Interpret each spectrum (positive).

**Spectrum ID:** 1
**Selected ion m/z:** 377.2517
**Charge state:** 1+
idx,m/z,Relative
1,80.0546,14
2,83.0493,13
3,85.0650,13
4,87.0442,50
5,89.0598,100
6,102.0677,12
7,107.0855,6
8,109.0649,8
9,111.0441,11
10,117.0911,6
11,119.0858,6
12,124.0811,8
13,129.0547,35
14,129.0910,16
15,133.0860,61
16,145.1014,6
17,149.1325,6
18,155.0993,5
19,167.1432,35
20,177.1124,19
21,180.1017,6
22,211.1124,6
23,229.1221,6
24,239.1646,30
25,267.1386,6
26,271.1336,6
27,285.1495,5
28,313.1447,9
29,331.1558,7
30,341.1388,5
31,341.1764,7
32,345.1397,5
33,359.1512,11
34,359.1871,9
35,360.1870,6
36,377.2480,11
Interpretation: Small ions: 167.1432 C11H19O+, 149.1325 C11H17+, 145.1014 C11H13+, 133.0860 C6H13O3+, 129.0910 C7H13O2+, 129.0547 C6H9O3+, 119.0858 C9H11+, 117.0911 C6H13O2+, 111.0441 C6H7O2+, 109.0649 C7H9O+, 107.0855 C8H11+, 89.0598 C4H9O2+, 87.0442 C4H7O2+, 85.0650 C5H9O+, 83.0493 C5H7O+. Often a marker: 133.0860 (polyethylene glycol unit), 89.0598 (polyethylene glycol unit); isomers are possible. Retention time: 6.0 min.

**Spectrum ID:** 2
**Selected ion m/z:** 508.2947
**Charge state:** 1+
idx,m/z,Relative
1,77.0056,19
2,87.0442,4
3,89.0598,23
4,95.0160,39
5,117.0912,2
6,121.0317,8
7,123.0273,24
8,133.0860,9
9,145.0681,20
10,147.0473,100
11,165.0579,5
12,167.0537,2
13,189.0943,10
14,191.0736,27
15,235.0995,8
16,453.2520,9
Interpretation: Small ions: 133.0860 C6H13O3+, 89.0598 C4H9O2+. Often a marker: 89.0598 (polyethylene glycol unit); isomers are possible. Formula candidates: C24H46NO8S+ (88% of fragment height). Retention time: 5.5 min.

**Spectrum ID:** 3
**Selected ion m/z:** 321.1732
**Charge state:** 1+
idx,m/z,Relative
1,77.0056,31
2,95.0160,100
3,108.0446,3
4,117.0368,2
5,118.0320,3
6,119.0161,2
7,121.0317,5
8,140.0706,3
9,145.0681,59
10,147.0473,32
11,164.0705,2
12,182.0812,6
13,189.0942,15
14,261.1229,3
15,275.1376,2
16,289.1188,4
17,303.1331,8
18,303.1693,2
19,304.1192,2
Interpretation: Formula candidates: C15H29O5S+ (64% of fragment height). Retention time: 3.8 min.

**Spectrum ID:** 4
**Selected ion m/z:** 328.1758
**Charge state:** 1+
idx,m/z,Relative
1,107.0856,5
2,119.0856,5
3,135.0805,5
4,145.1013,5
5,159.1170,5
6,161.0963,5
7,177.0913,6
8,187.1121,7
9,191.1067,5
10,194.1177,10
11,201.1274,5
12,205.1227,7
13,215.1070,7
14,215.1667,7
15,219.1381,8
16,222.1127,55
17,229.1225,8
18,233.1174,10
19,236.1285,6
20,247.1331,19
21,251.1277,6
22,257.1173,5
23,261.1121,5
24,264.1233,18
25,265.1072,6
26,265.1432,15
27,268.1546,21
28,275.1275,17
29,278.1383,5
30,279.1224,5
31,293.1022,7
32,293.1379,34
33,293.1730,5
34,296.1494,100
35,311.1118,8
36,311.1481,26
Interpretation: Likely formula C16H25NO6 ([M+H]+, ion C16H26NO6+). Retention time: 5.3 min.
Peak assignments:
- 107.0856 = C8H11+
- 119.0856 = C9H11+
- 135.0805 = C9H11O+
- 145.1013 = C11H13+
- 159.1170 = C12H15+
- 161.0963 = C11H13O+
- 177.0913 = C11H13O2+
- 187.1121 = C13H15O+
- 191.1067 = C12H15O2+
- 194.1177 = C11H16NO2+
- 201.1274 = C14H17O+
- 205.1227 = C13H17O2+
- 215.1070 = C14H15O2+
- 219.1381 = C14H19O2+
- 222.1127 = C12H16NO3+
- 229.1225 = C15H17O2+ (loss of CH9NO4)
- 233.1174 = C14H17O3+ (loss of C2H9NO3)
- 236.1285 = C13H18NO3+ (loss of C3H8O3)
- 247.1331 = C15H19O3+ (loss of CH7NO3)
- 251.1277 = C14H19O4+ (loss of C2H7NO2)
- 257.1173 = C16H17O3+ (loss of H9NO3)
- 261.1121 = C15H17O4+ (loss of CH9NO2)
- 264.1233 = C14H18NO4+ (loss of C2H8O2)
- 265.1072 = C14H17O5+ (loss of C2H9NO)
- 265.1432 = C15H21O4+ (loss of CH5NO2)
- 268.1546 = C14H22NO4+ (loss of C2H4O2)
- 275.1275 = C16H19O4+ (loss of 2 H2O + NH3)
- 278.1383 = C15H20NO4+ (loss of CH6O2)
- 279.1224 = C15H19O5+ (loss of CH7NO)
- 293.1379 = C16H21O5+ (loss of H2O + NH3)
- 296.1494 = C15H22NO5+ (loss of CH4O)

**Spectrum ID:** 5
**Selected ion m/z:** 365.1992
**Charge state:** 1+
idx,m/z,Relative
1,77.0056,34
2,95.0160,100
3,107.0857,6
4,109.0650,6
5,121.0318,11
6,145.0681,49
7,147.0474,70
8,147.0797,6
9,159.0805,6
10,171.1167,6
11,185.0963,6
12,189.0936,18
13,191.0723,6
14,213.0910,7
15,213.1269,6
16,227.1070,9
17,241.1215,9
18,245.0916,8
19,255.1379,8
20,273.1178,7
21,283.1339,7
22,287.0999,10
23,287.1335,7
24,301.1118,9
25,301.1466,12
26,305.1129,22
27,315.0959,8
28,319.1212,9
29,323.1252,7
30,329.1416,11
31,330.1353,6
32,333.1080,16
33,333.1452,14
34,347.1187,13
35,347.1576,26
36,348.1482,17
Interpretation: Small ions: 171.1167 C13H15+, 109.0650 C7H9O+, 107.0857 C8H11+. Formula candidates: C17H33O6S+ (43% of fragment height). Retention time: 4.0 min.

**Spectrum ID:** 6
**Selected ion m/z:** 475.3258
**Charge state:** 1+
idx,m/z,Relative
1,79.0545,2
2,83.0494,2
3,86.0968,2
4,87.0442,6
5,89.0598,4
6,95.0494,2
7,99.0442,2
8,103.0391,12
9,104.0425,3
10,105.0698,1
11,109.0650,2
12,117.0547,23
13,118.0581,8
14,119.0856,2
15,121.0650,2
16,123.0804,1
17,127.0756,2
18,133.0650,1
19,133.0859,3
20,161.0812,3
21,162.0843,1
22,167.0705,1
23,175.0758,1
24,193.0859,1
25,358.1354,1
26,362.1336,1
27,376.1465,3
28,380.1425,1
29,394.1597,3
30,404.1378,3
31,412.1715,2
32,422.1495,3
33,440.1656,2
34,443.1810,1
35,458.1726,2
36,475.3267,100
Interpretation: Ion formula probably C24H44N4NaO4+. This ion alone may not settle the call. Retention time: 4.6 min.
Peak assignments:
- 79.0545 = C6H7+
- 83.0494 = C5H7O+
- 86.0968 = C5H12N+
- 87.0442 = C4H7O2+
- 95.0494 = C6H7O+
- 99.0442 = C5H7O2+
- 103.0391 = C4H7O3+
- 105.0698 = C8H9+
- 109.0650 = C7H9O+
- 117.0547 = C5H9O3+
- 119.0856 = C9H11+
- 121.0650 = C8H9O+
- 123.0804 = C8H11O+
- 127.0756 = C7H11O2+
- 133.0650 = C9H9O+
- 161.0812 = C7H13O4+
- 167.0705 = C9H11O3+
- 175.0758 = C11H11O2+
- 193.0859 = C11H13O3+
- 475.3267 = precursor

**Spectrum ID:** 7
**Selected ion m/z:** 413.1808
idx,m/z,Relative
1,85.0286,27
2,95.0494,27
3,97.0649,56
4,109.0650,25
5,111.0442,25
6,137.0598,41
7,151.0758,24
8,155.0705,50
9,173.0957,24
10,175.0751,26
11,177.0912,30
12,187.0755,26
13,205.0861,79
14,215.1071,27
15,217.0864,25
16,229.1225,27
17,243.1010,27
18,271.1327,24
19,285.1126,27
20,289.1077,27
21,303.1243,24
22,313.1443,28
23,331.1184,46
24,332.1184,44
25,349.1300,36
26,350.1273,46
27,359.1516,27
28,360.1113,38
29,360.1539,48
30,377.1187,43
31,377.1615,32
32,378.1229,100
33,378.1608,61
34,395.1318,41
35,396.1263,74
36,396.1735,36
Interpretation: Ion formula probably C20H29O9+. A better scan would help confirm this. Retention time: 3.7 min.

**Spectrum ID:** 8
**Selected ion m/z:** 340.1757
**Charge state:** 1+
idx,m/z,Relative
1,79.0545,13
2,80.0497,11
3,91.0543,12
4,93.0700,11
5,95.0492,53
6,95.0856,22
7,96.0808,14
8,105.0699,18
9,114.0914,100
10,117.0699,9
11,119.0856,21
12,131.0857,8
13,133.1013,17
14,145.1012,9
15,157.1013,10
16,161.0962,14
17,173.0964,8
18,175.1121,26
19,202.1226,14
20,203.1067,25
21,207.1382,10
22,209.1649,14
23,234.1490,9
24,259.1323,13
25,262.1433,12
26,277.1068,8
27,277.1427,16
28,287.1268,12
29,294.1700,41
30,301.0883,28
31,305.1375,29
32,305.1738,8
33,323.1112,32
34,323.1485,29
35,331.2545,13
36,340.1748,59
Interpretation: Ion formula C17H26NO6+; adduct and structure open. A better scan would help confirm this. Retention time: 5.0 min.
Peak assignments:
- 79.0545 = C6H7+
- 91.0543 = C7H7+
- 93.0700 = C7H9+
- 95.0492 = C6H7O+
- 95.0856 = C7H11+
- 105.0699 = C8H9+
- 117.0699 = C9H9+
- 119.0856 = C9H11+
- 131.0857 = C10H11+
- 133.1013 = C10H13+
- 145.1012 = C11H13+
- 157.1013 = C12H13+
- 161.0962 = C11H13O+
- 173.0964 = C12H13O+
- 175.1121 = C12H15O+
- 202.1226 = C13H16NO+
- 203.1067 = C13H15O2+
- 207.1382 = C13H19O2+
- 234.1490 = C14H20NO2+
- 259.1323 = C16H19O3+ (loss of CH7NO3)
- 262.1433 = C15H20NO3+ (loss of C2H6O3)
- 277.1068 = C15H17O5+ (loss of C2H9NO)
- 277.1427 = C16H21O4+ (loss of CH5NO2)
- 294.1700 = C16H24NO4+ (loss of CH2O2)
- 323.1485 = C17H23O6+ (loss of NH3)
- 340.1748 = precursor

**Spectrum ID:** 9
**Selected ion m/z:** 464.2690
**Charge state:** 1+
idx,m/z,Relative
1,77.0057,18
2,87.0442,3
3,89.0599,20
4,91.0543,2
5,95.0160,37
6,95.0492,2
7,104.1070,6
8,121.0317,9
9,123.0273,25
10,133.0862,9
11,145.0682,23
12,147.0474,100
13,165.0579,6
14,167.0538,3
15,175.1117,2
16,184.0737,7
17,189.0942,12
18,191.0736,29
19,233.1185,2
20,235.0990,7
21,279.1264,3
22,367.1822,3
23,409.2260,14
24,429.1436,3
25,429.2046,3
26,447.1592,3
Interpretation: Small ions: 133.0862 C6H13O3+, 104.1070 C5H14NO+, 89.0599 C4H9O2+. Often a marker: 89.0599 (polyethylene glycol unit); isomers are possible. Retention time: 5.4 min.

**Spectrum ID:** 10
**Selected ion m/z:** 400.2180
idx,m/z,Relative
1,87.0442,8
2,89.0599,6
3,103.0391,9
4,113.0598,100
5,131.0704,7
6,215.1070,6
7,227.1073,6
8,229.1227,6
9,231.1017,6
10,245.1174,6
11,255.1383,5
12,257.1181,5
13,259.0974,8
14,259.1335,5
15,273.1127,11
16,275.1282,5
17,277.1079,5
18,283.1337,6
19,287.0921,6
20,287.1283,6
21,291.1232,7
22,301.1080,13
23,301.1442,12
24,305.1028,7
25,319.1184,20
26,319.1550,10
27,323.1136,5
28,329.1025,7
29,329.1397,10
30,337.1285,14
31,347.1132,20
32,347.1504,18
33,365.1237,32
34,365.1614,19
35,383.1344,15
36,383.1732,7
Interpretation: Ion formula probably C16H34NO10+. This spectrum alone may not be enough to confirm it. Some main peaks are unassigned, so the spectrum may be mixed. Retention time: 4.1 min.

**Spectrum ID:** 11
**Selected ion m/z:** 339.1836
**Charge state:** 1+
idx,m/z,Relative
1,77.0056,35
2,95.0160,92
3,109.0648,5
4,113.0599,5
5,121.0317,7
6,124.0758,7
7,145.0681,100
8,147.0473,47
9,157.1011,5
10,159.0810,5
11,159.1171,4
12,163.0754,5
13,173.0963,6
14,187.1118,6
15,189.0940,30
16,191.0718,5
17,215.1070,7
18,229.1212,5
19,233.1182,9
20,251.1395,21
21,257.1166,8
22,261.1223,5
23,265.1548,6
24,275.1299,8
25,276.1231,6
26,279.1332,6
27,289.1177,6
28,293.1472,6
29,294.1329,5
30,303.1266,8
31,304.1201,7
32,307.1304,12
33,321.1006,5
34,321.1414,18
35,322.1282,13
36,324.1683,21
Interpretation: Small ions: 124.0758 C7H10NO+, 113.0599 C6H9O2+. Formula candidates: C15H31O6S+ (50% of fragment height). Retention time: 3.8 min.

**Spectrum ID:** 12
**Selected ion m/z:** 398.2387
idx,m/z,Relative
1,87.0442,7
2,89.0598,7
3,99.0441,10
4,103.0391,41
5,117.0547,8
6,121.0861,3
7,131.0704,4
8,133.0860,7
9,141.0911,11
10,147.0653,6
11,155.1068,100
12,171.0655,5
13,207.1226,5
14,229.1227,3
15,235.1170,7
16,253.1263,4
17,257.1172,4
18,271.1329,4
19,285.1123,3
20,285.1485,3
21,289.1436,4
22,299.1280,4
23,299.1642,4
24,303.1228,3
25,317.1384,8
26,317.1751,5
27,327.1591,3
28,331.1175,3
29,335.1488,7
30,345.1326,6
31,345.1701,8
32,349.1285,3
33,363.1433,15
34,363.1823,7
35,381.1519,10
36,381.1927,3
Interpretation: Likely formula C17H32O9 ([M+NH4]+, ion C17H36NO9+). Retention time: 5.7 min.
Peak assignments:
- 87.0442 = C4H7O2+
- 89.0598 = C4H9O2+
- 99.0441 = C5H7O2+
- 103.0391 = C4H7O3+
- 117.0547 = C5H9O3+
- 131.0704 = C6H11O3+
- 133.0860 = C6H13O3+
- 141.0911 = C8H13O2+
- 147.0653 = C6H11O4+
- 155.1068 = C9H15O2+
- 171.0655 = C8H11O4+
- 207.1226 = C9H19O5+
- 235.1170 = C10H19O6+

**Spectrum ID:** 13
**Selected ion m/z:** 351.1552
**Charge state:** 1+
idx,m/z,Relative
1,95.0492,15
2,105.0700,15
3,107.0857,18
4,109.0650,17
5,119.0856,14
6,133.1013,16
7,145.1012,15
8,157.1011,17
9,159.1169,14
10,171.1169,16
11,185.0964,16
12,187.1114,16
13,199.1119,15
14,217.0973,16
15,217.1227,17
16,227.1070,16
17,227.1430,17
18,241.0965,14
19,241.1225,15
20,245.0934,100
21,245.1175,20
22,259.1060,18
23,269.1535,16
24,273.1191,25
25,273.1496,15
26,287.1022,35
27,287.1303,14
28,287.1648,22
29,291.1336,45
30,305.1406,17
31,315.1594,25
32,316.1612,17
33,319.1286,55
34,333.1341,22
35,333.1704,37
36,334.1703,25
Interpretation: Neutral losses: CH4O to 319.1286, C2H4O2 to 291.1336. Small ions: 171.1169 C13H15+, 159.1169 C12H15+, 157.1011 C12H13+, 145.1012 C11H13+, 133.1013 C10H13+, 119.0856 C9H11+, 109.0650 C7H9O+, 107.0857 C8H11+, 105.0700 C8H9+, 95.0492 C6H7O+. Retention time: 6.0 min.

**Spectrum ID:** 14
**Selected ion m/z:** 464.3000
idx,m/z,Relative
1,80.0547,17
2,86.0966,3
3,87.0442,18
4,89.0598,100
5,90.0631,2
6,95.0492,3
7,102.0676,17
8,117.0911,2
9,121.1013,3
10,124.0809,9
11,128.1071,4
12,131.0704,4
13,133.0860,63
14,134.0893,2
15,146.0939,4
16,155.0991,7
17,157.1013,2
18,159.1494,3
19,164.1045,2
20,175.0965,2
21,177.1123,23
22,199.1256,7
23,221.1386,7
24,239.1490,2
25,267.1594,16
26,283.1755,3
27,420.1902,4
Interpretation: Small ions: 133.0860 C6H13O3+, 89.0598 C4H9O2+, 87.0442 C4H7O2+. Often a marker: 133.0860 (polyethylene glycol unit), 89.0598 (polyethylene glycol unit); isomers are possible. Formula candidates: C26H42NO6+ (73% of fragment height). Retention time: 5.9 min.

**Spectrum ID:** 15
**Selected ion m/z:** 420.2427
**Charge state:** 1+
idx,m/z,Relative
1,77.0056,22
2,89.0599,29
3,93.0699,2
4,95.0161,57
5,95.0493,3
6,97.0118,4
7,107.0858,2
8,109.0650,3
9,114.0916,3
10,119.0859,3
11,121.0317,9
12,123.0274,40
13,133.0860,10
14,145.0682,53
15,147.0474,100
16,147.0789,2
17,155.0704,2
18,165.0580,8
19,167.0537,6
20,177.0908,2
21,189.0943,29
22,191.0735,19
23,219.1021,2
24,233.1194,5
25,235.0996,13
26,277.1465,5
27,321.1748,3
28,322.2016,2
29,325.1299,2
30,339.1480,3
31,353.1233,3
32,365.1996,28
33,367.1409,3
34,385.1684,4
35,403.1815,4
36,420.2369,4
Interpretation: Small ions: 133.0860 C6H13O3+, 89.0599 C4H9O2+. Often a marker: 89.0599 (polyethylene glycol unit); isomers are possible. Retention time: 5.2 min.

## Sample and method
Source given for the study: Ocean Environmental Samples
Mass spectrometer: Q Exactive
This injection: method: Q Exactive
Dataset: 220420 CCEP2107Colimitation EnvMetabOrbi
Tags: Ocean
